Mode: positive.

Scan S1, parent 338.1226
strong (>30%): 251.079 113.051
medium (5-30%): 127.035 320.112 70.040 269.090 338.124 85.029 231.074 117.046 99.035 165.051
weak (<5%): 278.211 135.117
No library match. Tentative formulas, best first: C15H15F3N5O+, score 0.59. If right, neutral C15H14F3N5O, [M+H]+. Precursor loses H2O to 320.112. Low-mass fragments fit 70.040 C2H4N3+. Elutes at 260 s.

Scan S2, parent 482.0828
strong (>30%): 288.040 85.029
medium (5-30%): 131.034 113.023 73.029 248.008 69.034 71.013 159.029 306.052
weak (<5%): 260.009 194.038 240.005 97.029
Best ion formula, uncertain: C19H20ClF3NO8+. Confidence 0.65. Elutes at 260 s.

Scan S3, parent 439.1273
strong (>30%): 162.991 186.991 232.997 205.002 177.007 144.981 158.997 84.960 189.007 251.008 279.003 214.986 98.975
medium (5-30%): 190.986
Likely metal adduct ion. Confidence 0.66. Elutes at 263 s.

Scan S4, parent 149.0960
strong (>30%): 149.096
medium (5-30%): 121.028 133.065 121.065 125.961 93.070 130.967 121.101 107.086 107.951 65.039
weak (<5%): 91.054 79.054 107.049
Ion formula C10H13O+; adduct and structure open. Confidence 0.99. Elutes at 264 s.

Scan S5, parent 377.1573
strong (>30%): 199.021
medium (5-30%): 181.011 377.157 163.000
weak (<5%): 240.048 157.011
Best ion formula, uncertain: C18H26NaO7+. Confidence 0.74. Elutes at 264 s.
Possible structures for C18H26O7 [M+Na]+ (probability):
  Propofol .beta.-Glucuronide, CC(C)c1cccc(C(C)C)c1OC1OC(C(=O)O)C(O)C(O)C1O 0.18
  not listed 0.82

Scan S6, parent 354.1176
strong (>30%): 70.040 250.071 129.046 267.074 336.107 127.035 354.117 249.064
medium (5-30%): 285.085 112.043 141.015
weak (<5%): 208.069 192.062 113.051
Best ion formula, uncertain: C15H15F3N5O2+. Confidence 0.54. Elutes at 264 s.

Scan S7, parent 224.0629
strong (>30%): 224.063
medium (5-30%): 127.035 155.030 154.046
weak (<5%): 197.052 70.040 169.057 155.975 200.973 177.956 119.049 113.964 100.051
Tentatively 1-(2,4-difluorophenyl)-2-(1,2,4-triazol-1-yl)ethanone, O=C(Cn1cncn1)c1ccc(F)cc1F or a related isomer (C10H7F2N3O, [M+H]+). Likely class: Organooxygen compounds. Confidence 0.52. Elutes at 271 s.
Possible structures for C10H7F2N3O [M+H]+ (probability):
  1-(2,4-difluorophenyl)-2-(1,2,4-triazol-1-yl)ethanone, O=C(Cn1cncn1)c1ccc(F)cc1F 0.35
  1-(2,5-difluorophenyl)-2-(1,2,4-triazol-1-yl)ethanone, O=C(Cn1cncn1)c1cc(F)ccc1F 0.03
  1-(2,6-difluorophenyl)-2-(1,2,4-triazol-1-yl)ethanone, O=C(Cn1cncn1)c1c(F)cccc1F 0.03
  not listed 0.59

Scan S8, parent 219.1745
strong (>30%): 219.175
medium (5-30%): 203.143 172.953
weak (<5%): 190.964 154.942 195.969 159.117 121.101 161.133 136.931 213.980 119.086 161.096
Best ion formula, uncertain: C15H23O+. The call may need more than this one scan. Confidence 0.84. Elutes at 273 s.

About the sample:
Sample origin: Homo sapiens
Mass spectrometer: Q Exactive
Preparation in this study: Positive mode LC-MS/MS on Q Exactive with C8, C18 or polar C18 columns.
Method: positive mode, polar C18 column, Q Exactive
Dataset: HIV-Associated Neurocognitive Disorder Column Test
